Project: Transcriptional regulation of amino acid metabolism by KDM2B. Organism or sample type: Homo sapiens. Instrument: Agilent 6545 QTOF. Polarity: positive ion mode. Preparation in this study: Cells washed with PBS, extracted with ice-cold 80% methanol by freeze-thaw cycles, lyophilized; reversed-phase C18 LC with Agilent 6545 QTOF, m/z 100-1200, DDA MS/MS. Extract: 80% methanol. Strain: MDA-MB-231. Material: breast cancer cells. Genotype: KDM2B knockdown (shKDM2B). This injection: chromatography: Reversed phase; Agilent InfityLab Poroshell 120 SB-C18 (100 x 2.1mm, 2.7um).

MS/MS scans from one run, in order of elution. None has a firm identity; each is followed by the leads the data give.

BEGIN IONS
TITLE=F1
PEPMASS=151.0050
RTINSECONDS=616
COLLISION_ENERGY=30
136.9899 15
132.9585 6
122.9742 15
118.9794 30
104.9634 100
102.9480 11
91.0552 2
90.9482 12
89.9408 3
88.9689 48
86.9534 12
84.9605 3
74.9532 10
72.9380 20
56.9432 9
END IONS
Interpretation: Reads as inorganic or metal-containing ion. Estimated probability 0.80.

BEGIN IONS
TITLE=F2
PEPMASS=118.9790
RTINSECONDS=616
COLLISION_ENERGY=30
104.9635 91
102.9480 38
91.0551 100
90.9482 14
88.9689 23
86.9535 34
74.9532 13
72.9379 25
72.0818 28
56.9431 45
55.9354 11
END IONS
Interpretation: Reads as inorganic or metal-containing ion. Estimated probability 0.80.

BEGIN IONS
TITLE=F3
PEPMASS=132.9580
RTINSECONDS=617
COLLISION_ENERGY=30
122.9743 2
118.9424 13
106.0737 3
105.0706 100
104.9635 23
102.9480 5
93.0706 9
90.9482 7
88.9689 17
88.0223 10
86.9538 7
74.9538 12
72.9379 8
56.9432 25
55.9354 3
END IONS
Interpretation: No confident match or formula. The spectrum may be mixed.

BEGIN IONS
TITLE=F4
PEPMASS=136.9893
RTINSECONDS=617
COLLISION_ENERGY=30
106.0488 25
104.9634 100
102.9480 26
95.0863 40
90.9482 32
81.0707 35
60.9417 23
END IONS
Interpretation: Probably not a sample metabolite as such: iron adduct ion, FeC2H9O3+. A better scan would help confirm this. Estimated probability 0.93.

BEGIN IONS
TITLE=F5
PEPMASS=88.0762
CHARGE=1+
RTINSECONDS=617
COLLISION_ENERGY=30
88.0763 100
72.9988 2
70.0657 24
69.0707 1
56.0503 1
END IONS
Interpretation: Ion formula C4H10NO+; adduct and structure open. Estimated probability 0.92.
Chance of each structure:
  Diethanolamine, OCCNCCO as [M+H-H2O]+ (0.28)
  1,2-dimethylaziridin-2-ol, CN1CC1(C)O as [M+H]+ (0.05)
  2-(1-Aziridinyl)ethanol, OCCN1CC1 as [M+H]+ (0.04)
  none of these (0.63)
Fragment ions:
  m/z 88.0763 C4H10NO+ (precursor)
  m/z 70.0657 C4H8N+ (loss of H2O)

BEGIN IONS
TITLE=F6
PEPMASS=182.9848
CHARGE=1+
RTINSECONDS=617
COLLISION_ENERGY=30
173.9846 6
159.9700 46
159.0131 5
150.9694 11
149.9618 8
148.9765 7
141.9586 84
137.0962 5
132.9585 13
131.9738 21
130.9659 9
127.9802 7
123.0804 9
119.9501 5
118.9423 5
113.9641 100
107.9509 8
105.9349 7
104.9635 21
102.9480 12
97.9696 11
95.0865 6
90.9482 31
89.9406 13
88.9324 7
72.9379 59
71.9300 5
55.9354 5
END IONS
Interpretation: Reads as inorganic or metal-containing ion. Estimated probability 0.80.

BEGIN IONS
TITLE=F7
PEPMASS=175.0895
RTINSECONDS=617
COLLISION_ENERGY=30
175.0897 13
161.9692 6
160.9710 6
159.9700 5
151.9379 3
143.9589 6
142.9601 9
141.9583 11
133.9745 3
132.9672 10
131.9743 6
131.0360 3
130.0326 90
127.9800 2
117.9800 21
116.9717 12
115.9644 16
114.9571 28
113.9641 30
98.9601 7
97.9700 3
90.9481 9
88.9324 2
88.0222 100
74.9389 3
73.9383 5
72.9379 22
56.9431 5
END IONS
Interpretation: [M+H]+ of C7H14N2OS; best candidate, uncertain: N,N-dimethylmorpholine-4-carbothioamide, CN(C)C(=S)N1CCOCC1. Estimated probability 0.54.
Chance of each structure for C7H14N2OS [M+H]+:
  N,N-dimethylmorpholine-4-carbothioamide, CN(C)C(=S)N1CCOCC1 (0.54)
  none of these (0.46)
Fragment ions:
  m/z 175.0897 C7H15N2OS+ (precursor)
  m/z 130.0326 C5H8NOS+ (loss of C2H7N)
  m/z 88.0222 C3H6NS+ (loss of C4H9NO)

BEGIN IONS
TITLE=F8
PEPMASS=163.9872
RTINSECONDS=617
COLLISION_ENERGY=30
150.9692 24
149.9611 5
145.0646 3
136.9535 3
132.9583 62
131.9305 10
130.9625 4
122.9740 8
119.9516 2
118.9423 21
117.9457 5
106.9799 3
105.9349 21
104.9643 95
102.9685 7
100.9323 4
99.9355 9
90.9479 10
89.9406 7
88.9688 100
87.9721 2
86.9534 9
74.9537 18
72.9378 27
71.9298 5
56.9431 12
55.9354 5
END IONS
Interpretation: Reads as inorganic or metal-containing ion. Estimated probability 0.80.
